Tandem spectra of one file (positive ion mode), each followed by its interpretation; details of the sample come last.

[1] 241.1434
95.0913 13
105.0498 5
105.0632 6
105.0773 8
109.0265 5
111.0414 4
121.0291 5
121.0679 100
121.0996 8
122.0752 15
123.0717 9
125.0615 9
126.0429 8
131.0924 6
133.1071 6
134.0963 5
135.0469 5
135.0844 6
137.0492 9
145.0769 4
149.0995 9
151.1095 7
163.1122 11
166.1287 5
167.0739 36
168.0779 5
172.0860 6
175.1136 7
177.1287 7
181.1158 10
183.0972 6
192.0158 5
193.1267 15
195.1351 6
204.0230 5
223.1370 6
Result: Best ion formula, uncertain: C13H21O4+. Some main peaks are unassigned, so the spectrum may be mixed. RT 3.4 min.

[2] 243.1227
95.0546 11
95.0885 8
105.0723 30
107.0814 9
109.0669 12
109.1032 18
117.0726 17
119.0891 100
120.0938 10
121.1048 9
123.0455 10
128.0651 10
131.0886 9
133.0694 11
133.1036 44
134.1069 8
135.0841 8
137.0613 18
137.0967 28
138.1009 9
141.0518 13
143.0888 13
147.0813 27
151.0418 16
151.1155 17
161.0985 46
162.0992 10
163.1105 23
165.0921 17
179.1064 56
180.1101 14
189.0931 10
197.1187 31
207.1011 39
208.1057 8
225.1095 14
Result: C12H19O5+; most likely C12H18O5 as [M+H]+. No structure assigned. Confidence 0.91. RT 3.7 min.
Peaks:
  207.1011 C12H15O3+ (loss of 2 H2O)
  197.1187 C11H17O3+ (loss of CH2O2)
  189.0931 C12H13O2+ (loss of 3 H2O)
  179.1064 C11H15O2+ (loss of CH2O2 + H2O)
  165.0921 C10H13O2+ (loss of C2H6O3)
  163.1105 C11H15O+ (loss of CH4O4)
  161.0985 C11H13O+ (loss of CH6O4)
  147.0813 C10H11O+ (loss of C2H8O4)
  137.0967 C9H13O+ (loss of C3H6O4)
  137.0613 C8H9O2+ (loss of C4H10O3)
  133.1036 C10H13+ (loss of C2H6O5)
  123.0455 C7H7O2+ (loss of C5H12O3)
  109.1032 C8H13+ (loss of C4H6O5)
  109.0669 C7H9O+ (loss of C5H10O4)

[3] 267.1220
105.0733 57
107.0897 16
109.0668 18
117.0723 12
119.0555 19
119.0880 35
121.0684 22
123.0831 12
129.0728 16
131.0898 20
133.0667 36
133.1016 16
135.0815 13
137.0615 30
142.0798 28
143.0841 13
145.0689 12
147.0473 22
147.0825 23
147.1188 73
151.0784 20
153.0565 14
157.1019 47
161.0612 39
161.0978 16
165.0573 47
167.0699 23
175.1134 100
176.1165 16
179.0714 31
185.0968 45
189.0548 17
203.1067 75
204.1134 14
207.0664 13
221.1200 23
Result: Best ion formula, uncertain: C14H19O5+. Confidence 0.86. RT 3.8 min.
Peaks:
  221.1200 C13H17O3+ (loss of CH2O2)
  207.0664 C11H11O4+ (loss of C3H8O)
  203.1067 C13H15O2+ (loss of CH2O2 + H2O)
  189.0548 C11H9O3+ (loss of C3H10O2)
  185.0968 C13H13O+ (loss of CH6O4)
  179.0714 C10H11O3+ (loss of C4H8O2)
  175.1134 C12H15O+ (loss of C2H4O4)
  167.0699 C9H11O3+ (loss of C5H8O2)
  165.0573 C9H9O3+ (loss of C5H10O2)
  161.0978 C11H13O+ (loss of C3H6O4)
  161.0612 C10H9O2+ (loss of C4H10O3)
  157.1019 C12H13+ (loss of C2H6O5)
  153.0565 C8H9O3+ (loss of C6H10O2)
  147.1188 C11H15+ (loss of C3H4O5)
  147.0825 C10H11O+ (loss of C4H8O4)
  137.0615 C8H9O2+ (loss of C6H10O3)
  135.0815 C9H11O+ (loss of C5H8O4)
  133.1016 C10H13+ (loss of C4H6O5)
  133.0667 C9H9O+ (loss of C5H10O4)
  109.0668 C7H9O+ (loss of C7H10O4)

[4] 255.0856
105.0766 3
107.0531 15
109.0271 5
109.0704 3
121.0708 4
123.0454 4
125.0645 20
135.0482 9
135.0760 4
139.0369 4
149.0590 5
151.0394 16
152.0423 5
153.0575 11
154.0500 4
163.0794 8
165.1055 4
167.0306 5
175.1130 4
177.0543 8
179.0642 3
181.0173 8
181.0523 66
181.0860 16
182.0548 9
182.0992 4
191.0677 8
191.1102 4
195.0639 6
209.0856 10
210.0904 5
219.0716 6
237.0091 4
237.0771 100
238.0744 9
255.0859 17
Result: C12H15O6+; most likely C12H14O6 as [M+H]+. No structure assigned. Confidence 0.76. RT 3.8 min.
Chance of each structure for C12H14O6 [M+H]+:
  4-(4-hydroxy-6-oxo-5-propanoylpyran-2-yl)butanoic acid, CCC(=O)c1c(O)cc(CCCC(=O)O)oc1=O (23%)
  Csypyrone B3, CC(=O)c1c(O)cc(CCCCC(=O)O)oc1=O (11%)
  CC1OC1c1cc2c(c(=O)o1)C(O)C(O)C(C)O2 (9%)
  not listed (57%)
Peaks:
  255.0859 C12H15O6+ (precursor)
  237.0771 C12H13O5+ (loss of H2O)
  195.0639 C10H11O4+ (loss of C2H4O2)
  181.0860 C10H13O3+ (loss of C2H2O3)
  181.0523 C9H9O4+ (loss of C3H6O2)
  177.0543 C10H9O3+ (loss of C2H6O3)
  151.0394 C8H7O3+ (loss of C4H8O3)
  149.0590 C9H9O2+ (loss of C3H6O4)
  123.0454 C7H7O2+ (loss of C5H8O4)
  109.0271 C6H5O2+ (loss of C6H10O4)

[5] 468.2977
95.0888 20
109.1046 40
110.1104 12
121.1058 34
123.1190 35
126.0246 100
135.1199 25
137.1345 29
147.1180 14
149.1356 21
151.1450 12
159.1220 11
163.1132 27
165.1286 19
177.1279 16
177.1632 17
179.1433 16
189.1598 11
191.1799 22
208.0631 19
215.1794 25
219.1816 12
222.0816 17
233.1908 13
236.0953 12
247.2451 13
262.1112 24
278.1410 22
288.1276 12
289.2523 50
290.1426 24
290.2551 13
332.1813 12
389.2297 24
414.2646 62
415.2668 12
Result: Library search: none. No formula scored well. By mass alone: 137.1345 C10H17+, 123.1190 C9H15+. RT 3.9 min.

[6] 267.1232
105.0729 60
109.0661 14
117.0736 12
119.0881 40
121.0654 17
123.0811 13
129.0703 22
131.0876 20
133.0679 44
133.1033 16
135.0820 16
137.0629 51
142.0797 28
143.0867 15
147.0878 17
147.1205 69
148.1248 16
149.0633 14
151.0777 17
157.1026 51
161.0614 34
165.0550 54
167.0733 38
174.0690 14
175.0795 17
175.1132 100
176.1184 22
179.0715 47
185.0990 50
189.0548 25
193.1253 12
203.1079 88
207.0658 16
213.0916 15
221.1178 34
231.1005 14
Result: Best ion formula, uncertain: C14H19O5+. Confidence 0.86. RT 4.1 min.
Peaks:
  231.1005 C14H15O3+ (loss of 2 H2O)
  221.1178 C13H17O3+ (loss of CH2O2)
  213.0916 C14H13O2+ (loss of 3 H2O)
  207.0658 C11H11O4+ (loss of C3H8O)
  203.1079 C13H15O2+ (loss of CH2O2 + H2O)
  193.1253 C12H17O2+ (loss of C2H2O3)
  189.0548 C11H9O3+ (loss of C3H10O2)
  185.0990 C13H13O+ (loss of CH6O4)
  179.0715 C10H11O3+ (loss of C4H8O2)
  175.1132 C12H15O+ (loss of C2H4O4)
  165.0550 C9H9O3+ (loss of C5H10O2)
  161.0614 C10H9O2+ (loss of C4H10O3)
  157.1026 C12H13+ (loss of C2H6O5)
  151.0777 C9H11O2+ (loss of C5H8O3)
  143.0867 C11H11+ (loss of C3H8O5)
  135.0820 C9H11O+ (loss of C5H8O4)
  133.1033 C10H13+ (loss of C4H6O5)
  131.0876 C10H11+ (loss of C4H8O5)
  129.0703 C10H9+ (loss of C4H10O5)
  123.0811 C8H11O+ (loss of C6H8O4)
  121.0654 C8H9O+ (loss of C6H10O4)
  109.0661 C7H9O+ (loss of C7H10O4)

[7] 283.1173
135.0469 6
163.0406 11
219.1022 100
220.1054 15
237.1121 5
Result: C14H19O6+; most likely C14H18O6 as [M+H]+. No structure assigned. Confidence 0.76. RT 4.7 min.
Peaks:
  237.1121 C13H17O4+ (loss of CH2O2)
  219.1022 C13H15O3+ (loss of CH2O2 + H2O)
  163.0406 C9H7O3+ (loss of C5H12O3)

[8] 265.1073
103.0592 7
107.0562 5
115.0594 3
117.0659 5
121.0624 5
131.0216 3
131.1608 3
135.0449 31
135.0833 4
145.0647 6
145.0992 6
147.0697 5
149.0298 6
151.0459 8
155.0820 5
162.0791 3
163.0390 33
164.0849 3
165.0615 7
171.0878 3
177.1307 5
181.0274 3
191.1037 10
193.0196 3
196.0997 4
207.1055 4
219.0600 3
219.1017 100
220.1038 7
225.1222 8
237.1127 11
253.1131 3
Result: C14H17O5+; most likely C14H16O5 as [M+H]+. No structure assigned. Confidence 0.77. RT 4.7 min.
Peaks:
  237.1127 C13H17O4+ (loss of CO)
  219.1017 C13H15O3+ (loss of CH2O2)
  163.0390 C9H7O3+ (loss of C5H10O2)
  145.0647 C10H9O+ (loss of C4H8O4)
  135.0449 C8H7O2+ (loss of C6H10O3)

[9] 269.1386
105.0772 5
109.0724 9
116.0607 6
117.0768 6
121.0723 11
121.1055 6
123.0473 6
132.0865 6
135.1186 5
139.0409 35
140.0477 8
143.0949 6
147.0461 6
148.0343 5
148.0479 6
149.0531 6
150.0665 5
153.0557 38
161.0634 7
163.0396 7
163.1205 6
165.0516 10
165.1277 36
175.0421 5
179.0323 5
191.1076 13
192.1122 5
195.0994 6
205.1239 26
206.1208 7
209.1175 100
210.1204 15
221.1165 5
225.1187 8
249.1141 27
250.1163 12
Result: C14H21O5+; most likely C14H20O5 as [M+H]+. No structure assigned. Confidence 0.76. RT 4.8 min.
Chance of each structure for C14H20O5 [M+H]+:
  CCCCCc1oc(CCC(=O)O)c(C(=O)O)c1C (15%)
  2-(2-carboxyethyl)-4,5-dipropylfuran-3-carboxylic acid, CCCc1oc(CCC(=O)O)c(C(=O)O)c1CCC (6%)
  not listed (79%)
Peaks:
  221.1165 C13H17O3+ (loss of CH4O2)
  209.1175 C12H17O3+ (loss of C2H4O2)
  205.1239 C13H17O2+ (loss of CH2O2 + H2O)
  191.1076 C12H15O2+ (loss of C2H6O3)
  165.1277 C11H17O+ (loss of C3H4O4)
  153.0557 C8H9O3+ (loss of C6H12O2)
  147.0461 C9H7O2+ (loss of C5H14O3)
  139.0409 C7H7O3+ (loss of C7H14O2)
  135.1186 C10H15+ (loss of C4H6O5)

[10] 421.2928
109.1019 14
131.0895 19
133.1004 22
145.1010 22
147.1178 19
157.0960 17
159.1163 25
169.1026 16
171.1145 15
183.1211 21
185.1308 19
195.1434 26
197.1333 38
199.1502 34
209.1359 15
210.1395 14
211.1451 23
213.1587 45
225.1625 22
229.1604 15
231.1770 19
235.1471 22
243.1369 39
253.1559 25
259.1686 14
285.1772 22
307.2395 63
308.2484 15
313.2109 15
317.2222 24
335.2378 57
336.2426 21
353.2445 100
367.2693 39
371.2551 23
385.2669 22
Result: Ion formula C25H41O5+; adduct and structure open. A better scan would help confirm this. RT 5.3 min.

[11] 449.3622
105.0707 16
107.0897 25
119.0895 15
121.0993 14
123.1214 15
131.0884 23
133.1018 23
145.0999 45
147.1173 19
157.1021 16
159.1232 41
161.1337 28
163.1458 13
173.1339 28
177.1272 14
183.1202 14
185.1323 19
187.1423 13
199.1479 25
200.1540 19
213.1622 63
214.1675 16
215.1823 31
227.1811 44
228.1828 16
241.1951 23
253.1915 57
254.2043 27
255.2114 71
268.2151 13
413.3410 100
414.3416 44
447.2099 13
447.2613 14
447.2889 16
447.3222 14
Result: Best ion formula, uncertain: C28H49O4+. Some main peaks are unassigned, so the spectrum may be mixed. RT 5.4 min.

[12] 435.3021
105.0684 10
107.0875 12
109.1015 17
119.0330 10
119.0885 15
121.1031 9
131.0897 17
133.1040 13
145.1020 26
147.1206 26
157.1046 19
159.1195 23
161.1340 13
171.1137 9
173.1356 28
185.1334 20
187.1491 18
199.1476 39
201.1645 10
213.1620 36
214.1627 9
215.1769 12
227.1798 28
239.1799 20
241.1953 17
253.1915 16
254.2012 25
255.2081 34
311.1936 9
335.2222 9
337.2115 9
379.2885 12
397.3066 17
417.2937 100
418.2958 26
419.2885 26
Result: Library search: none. No formula scored well. Mass differences fit H2O to 417.2937. By mass alone: 121.1031 C9H13+, 107.0875 C8H11+. RT 6.0 min.

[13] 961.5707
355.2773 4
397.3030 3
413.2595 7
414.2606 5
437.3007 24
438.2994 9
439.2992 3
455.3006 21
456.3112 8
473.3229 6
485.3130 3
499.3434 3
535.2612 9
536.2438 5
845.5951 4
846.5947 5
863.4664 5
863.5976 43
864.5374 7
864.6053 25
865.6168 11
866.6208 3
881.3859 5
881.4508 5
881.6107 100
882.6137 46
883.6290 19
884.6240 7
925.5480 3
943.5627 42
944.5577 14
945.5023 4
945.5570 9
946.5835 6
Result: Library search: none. No formula scored well. Mass differences fit NH3 to 944.5577, H2O to 943.5627, H3PO4 to 863.5976. RT 6.4 min.

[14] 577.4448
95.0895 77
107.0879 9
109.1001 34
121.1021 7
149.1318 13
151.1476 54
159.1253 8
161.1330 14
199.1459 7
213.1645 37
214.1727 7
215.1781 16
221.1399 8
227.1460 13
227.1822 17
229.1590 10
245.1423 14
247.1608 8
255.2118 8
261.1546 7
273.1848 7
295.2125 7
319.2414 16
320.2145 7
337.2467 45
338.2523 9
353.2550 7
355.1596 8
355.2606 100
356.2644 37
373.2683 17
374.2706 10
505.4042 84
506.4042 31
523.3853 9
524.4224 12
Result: C35H61O6+; most likely C35H60O6 as [M+H]+. No structure assigned. Likely class: Steroids and steroid derivatives. Confidence 0.87. RT 6.5 min.
Chance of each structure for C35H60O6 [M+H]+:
  CCCCCCCCCC(=O)OC1CCC2(C)C(C1)CC(O)C1C2CC(O)C2(C)C(C(C)CCC(=O)OC)CCC12 (16%)
  CCCCCCCCCCC(=O)OC1CCC2(C)C(C1)CC(O)C1C2CC(O)C2(C)C(C(C)CCC(=O)O)CCC12 (6%)
  CCC(C)(C)OC(=O)CCC(C)C1CCC2C3C(O)CC4CC(OC(=O)C(C)(C)CC)CCC4(C)C3CC(O)C12C (3%)
  CC(CCC(=O)OCCCCCCCCCC1CO1)C1CCC2C3C(O)CC4CC(O)CCC4(C)C3CC(O)C12C (in silico) (3%)
  not listed (72%)
Peaks:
  505.4042 C35H53O2+ (loss of H8O4)
  295.2125 C14H31O6+
  273.1848 C18H25O2+
  255.2118 C19H27+
  229.1590 C16H21O+
  227.1822 C17H23+
  227.1460 C16H19O+
  215.1781 C16H23+
  213.1645 C16H21+
  161.1330 C12H17+
  151.1476 C11H19+
  149.1318 C11H17+
  121.1021 C9H13+
  109.1001 C8H13+

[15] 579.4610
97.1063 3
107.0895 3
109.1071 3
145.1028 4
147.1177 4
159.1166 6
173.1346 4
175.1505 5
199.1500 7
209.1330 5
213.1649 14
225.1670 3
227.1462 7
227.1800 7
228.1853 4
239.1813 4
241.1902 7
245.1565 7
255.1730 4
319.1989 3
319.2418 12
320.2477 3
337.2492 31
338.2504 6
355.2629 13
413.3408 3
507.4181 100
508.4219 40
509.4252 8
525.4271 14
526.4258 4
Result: Best ion formula, uncertain: C35H63O6+. Confidence 0.56. RT 6.7 min.
Peaks:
  525.4271 C35H57O3+ (loss of 3 H2O)
  507.4181 C35H55O2+ (loss of H8O4)
  245.1565 C16H21O2+
  227.1800 C17H23+
  227.1462 C16H19O+
  213.1649 C16H21+
  209.1330 C16H17+
  199.1500 C15H19+
  175.1505 C13H19+
  159.1166 C12H15+
  147.1177 C11H15+

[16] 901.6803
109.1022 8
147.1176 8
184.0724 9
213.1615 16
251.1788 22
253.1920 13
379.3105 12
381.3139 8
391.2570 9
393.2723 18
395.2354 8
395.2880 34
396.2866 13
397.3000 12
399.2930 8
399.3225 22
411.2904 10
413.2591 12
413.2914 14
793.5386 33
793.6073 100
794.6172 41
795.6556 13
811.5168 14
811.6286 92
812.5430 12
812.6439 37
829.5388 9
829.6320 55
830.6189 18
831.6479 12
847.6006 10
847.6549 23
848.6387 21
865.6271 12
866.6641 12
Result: Ion formula C54H93O10+; adduct and structure open. A better scan would help confirm this. Confidence 0.90. RT 6.9 min.
Chance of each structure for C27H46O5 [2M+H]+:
  trihydroxycholestanoic acid, CC(CCCC(C)C1CCC2C3C(O)CC4CC(O)CCC4(C)C3CC(O)C12C)C(=O)O (30%)
  CCC1C(O)C2C(CC(O)C3(C)C(C(C)CC(C)C(=O)O)CCC23)C2(C)CCC(O)CC12 (5%)
  CC(CCCC(C)C1CC(O)C2C3C(O)CC4CC(O)CCC4(C)C3CCC12C)C(=O)O (3%)
  not listed (62%)
Peaks:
  847.6549 C54H87O7+ (loss of 3 H2O)
  795.6556 C51H87O6+ (loss of C3H6O4)
  413.2914 C23H41O6+
  413.2591 C22H37O7+
  411.2904 C27H39O3+
  399.2930 C26H39O3+
  397.3000 C23H41O5+
  395.2354 C29H31O+
  381.3139 C27H41O+
  379.3105 C20H43O6+
  251.1788 C19H23+
  147.1176 C11H15+
  109.1022 C8H13+

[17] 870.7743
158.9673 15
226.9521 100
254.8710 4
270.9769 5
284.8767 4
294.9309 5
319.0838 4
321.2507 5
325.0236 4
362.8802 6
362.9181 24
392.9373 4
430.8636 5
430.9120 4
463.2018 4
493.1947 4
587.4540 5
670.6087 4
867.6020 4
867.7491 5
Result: Likely salt cluster ion: C9H16O25P2Na9K2+. Confidence 0.59. RT 11.4 min.

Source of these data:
Source given for the study: animalia
Mass spectrometer: maXis
Preparation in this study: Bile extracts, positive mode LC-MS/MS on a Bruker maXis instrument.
Method: positive mode LC-MS/MS, maXis
Material: bile
Dataset: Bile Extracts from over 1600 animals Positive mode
